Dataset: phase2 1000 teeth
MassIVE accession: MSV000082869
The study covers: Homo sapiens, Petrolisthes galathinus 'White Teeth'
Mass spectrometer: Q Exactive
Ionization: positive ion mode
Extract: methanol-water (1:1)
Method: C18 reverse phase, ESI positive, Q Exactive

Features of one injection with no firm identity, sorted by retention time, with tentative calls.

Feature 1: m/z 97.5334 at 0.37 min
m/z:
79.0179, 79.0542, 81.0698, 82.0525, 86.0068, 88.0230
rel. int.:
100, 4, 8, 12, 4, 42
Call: Formula: undetermined. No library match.

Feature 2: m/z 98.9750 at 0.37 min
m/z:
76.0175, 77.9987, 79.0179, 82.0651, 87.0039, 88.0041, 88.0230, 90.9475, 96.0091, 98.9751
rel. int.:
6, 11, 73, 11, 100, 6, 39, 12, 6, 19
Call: Formula: undetermined. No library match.

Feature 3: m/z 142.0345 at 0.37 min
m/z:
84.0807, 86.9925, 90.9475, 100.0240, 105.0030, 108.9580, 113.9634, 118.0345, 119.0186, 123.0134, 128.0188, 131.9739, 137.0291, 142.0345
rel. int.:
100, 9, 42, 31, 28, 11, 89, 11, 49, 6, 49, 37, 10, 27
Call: Mass differences fit C2H2O to 100.0240. Formula: undetermined. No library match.

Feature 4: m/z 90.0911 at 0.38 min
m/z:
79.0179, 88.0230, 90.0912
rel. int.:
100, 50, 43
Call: Tentative composition C4H12NO+. Much of the strong signal is not assigned to this ion.

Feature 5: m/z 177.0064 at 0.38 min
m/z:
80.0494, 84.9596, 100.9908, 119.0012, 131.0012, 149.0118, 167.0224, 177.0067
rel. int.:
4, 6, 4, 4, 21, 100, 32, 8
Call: Likely metal adduct ion. Confidence 0.97.

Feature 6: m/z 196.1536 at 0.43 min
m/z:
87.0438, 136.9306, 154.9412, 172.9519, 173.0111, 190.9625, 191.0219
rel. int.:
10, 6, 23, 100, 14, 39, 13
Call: Tentative composition C8H22NO4+. This ion alone may not settle the call. Much of the strong signal is not assigned to this ion.

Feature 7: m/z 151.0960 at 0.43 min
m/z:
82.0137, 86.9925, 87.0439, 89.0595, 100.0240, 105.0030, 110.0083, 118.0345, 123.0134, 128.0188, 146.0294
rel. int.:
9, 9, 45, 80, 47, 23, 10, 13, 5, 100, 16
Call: Ion formula C6H15O4+; adduct and structure open. Much of the strong signal is not assigned to this ion.

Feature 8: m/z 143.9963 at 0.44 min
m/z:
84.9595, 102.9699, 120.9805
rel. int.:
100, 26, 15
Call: Likely inorganic or metal-containing ion. Confidence 0.80.

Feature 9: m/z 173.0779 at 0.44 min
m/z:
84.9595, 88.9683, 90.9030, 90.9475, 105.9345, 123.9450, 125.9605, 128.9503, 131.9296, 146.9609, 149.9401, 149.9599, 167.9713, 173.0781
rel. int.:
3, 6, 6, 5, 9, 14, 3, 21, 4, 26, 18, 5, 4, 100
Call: Likely inorganic or metal-containing ion. A better scan would help confirm this. Confidence 0.78.

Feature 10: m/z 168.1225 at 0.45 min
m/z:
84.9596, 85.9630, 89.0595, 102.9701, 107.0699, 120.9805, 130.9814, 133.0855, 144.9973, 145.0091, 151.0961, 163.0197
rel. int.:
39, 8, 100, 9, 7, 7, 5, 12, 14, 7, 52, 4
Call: Tentatively Triethylene glycol, OCCOCCOCCO (C6H14O4, [M+NH4]+). Class: Organooxygen compounds. Confidence 0.63.
Assigned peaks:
151.0961: C6H15O4+ loss of NH3
133.0855: C6H13O3+ loss of H2O + NH3
107.0699: C4H11O3+ loss of C2H7NO
89.0595: C4H9O2+ loss of C2H9NO2
Structure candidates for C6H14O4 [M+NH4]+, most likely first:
Triethylene glycol, OCCOCCOCCO 63%
none of these 37%

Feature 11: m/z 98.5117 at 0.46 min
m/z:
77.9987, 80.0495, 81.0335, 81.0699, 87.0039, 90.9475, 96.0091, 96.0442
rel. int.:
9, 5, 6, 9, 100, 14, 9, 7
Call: Formula: undetermined. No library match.

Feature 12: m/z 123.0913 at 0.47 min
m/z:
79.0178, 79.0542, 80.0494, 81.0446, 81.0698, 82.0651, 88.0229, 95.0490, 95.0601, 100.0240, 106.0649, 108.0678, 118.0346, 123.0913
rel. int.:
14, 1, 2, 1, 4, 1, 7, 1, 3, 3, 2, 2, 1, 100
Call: C7H11N2+; most likely C7H10N2 as [M+H]+. No structure assigned.

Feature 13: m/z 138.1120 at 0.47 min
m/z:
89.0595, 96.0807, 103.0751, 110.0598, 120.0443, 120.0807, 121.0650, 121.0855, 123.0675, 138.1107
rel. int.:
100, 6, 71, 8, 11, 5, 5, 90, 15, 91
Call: Likely 2-(2-Methoxyethoxy)ethanol, COCCOCCO (C5H12O3, [M+NH4]+). Class: Organooxygen compounds. Confidence 0.80.
Assigned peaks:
138.1107: C5H16NO3+ (precursor)
121.0855: C5H13O3+ loss of NH3
103.0751: C5H11O2+ loss of H2O + NH3
89.0595: C4H9O2+ loss of CH7NO
Structure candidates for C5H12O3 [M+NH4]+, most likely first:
2-(2-Methoxyethoxy)ethanol, COCCOCCO 80%
none of these 20%

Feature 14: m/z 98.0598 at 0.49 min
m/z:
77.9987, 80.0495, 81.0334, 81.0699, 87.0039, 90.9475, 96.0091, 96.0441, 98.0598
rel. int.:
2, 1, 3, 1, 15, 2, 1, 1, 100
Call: Ion formula C5H8NO+; adduct and structure open.

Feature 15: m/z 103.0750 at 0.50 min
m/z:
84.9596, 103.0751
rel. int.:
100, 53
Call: Tentative composition C5H11O2+. Possibly formed in the source.

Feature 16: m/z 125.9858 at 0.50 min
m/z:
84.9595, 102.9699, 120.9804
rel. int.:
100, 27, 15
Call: Probably not a sample metabolite as such: calcium adduct ion, CaC3H4NO2+. Confidence 0.65.

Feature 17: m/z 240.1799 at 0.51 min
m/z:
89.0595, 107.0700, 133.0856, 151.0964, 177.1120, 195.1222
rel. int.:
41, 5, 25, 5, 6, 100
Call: Tentatively 3,6,9,12-Tetraoxatetradecan-1-ol, CCOCCOCCOCCOCCO or a related isomer (C10H22O5, [M+NH4]+). Class: Organooxygen compounds. Confidence 0.52.
Assigned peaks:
195.1222: C8H19O5+ loss of C2H7N
177.1120: C8H17O4+ loss of C2H9NO
151.0964: C6H15O4+ loss of C4H11NO
107.0700: C4H11O3+ loss of C6H15NO2
89.0595: C4H9O2+ loss of C6H17NO3
Structure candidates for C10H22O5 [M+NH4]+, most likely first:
3,6,9,12-Tetraoxatetradecan-1-ol, CCOCCOCCOCCOCCO 42%
none of these 58%

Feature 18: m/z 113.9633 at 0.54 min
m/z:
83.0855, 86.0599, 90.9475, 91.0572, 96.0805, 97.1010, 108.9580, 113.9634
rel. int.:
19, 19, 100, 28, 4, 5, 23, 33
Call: Formula: undetermined. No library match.

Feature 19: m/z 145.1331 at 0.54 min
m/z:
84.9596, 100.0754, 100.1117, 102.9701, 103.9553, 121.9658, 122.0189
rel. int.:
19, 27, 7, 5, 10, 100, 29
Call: Ion formula C7H17N2O+; adduct and structure open. A better scan would help confirm this. Much of the strong signal is not assigned to this ion.

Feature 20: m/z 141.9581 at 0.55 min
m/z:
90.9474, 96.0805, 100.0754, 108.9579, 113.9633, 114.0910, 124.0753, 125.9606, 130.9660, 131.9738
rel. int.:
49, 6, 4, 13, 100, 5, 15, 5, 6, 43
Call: Probably not a sample metabolite as such: iron adduct ion, FeC3H4NO2+. Confidence 0.97.

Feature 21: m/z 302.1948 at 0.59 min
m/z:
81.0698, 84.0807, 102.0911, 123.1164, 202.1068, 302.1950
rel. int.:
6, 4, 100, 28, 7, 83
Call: Tentatively CC1(C)CC(OC(=O)CCC(=O)O)CC(C)(C)N1CCO (C15H27NO5, [M+H]+). Confidence 0.55.
Assigned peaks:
302.1950: C15H28NO5+ (precursor)
202.1068: C9H16NO4+ loss of C6H12O
123.1164: C9H15+ loss of C6H13NO5
102.0911: C5H12NO+
84.0807: C5H10N+
81.0698: C6H9+
Structure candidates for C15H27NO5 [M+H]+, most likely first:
CC1(C)CC(OC(=O)CCC(=O)O)CC(C)(C)N1CCO 55%
CC1(C)CC(O)CC(C)(C)N1CCOC(=O)CCC(=O)O 7%
CCON1C(C)(C)CC(OC(=O)CCC(=O)O)CC1(C)C 3%
none of these 35%

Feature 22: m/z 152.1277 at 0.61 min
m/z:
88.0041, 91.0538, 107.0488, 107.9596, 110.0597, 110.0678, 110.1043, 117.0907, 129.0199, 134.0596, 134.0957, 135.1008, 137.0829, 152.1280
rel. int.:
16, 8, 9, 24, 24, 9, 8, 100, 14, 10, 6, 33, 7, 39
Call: C6H18NO3+; most likely C6H14O3 as [M+NH4]+. No structure assigned. A better scan would help confirm this. Confidence 0.88.
Assigned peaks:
152.1280: C6H18NO3+ (precursor)
135.1008: C6H15O3+ loss of NH3
117.0907: C6H13O2+ loss of H2O + NH3
Structure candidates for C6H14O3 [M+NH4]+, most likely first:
Trimethylolpropane, CCC(CO)(CO)CO 10%
1,1'-oxydi-2-propanol, CC(O)COCC(C)O 6%
none of these 84%

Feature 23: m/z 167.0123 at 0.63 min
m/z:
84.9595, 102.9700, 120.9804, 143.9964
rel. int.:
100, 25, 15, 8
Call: Likely inorganic or metal-containing ion. Confidence 0.80.

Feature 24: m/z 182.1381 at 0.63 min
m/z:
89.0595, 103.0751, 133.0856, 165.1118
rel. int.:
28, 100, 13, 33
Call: Likely Triethylene glycol monomethyl ether, COCCOCCOCCO (C7H16O4, [M+NH4]+). Class: Organooxygen compounds. Confidence 0.80.
Assigned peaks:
165.1118: C7H17O4+ loss of NH3
133.0856: C6H13O3+ loss of CH7NO
103.0751: C5H11O2+ from *CCOCCOC
89.0595: C4H9O2+ loss of C3H11NO2
Structure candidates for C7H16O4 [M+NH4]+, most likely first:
Triethylene glycol monomethyl ether, COCCOCCOCCO 80%
none of these 20%

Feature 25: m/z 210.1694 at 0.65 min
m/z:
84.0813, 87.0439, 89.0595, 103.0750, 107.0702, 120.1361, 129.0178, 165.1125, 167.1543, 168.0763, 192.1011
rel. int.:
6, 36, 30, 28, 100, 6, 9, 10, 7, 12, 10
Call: Tentative composition C9H24NO4+. Confidence 0.64.
Assigned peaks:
165.1125: C7H17O4+ loss of C2H7N
107.0702: C4H11O3+ loss of C5H13NO
103.0750: C5H11O2+ loss of C4H13NO2
89.0595: C4H9O2+ loss of C5H15NO2
87.0439: C4H7O2+ loss of C5H17NO2

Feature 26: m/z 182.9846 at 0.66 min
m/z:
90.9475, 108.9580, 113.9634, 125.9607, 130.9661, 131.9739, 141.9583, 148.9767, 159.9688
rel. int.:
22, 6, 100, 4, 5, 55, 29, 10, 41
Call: Probably not a sample metabolite as such: iron adduct ion, FeC5H7N2O2+. Confidence 0.91.

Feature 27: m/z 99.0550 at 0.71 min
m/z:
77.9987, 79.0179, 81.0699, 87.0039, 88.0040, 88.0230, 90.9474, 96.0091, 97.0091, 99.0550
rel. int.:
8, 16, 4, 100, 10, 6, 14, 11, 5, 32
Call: Ion formula C4H7N2O+; adduct and structure open. A better scan would help confirm this. Much of the strong signal is not assigned to this ion.

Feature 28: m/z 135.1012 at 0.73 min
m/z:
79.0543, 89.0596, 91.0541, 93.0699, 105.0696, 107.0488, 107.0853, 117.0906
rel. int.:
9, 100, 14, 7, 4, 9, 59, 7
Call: Mass differences fit C2H6O to 89.0596. Low-mass fragments fit 117.0906 C6H13O2+, 89.0596 C4H9O2+. Formula: undetermined. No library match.

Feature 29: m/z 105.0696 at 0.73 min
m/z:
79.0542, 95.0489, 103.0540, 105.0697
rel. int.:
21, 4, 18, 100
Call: Ion formula C8H9+; adduct and structure open.
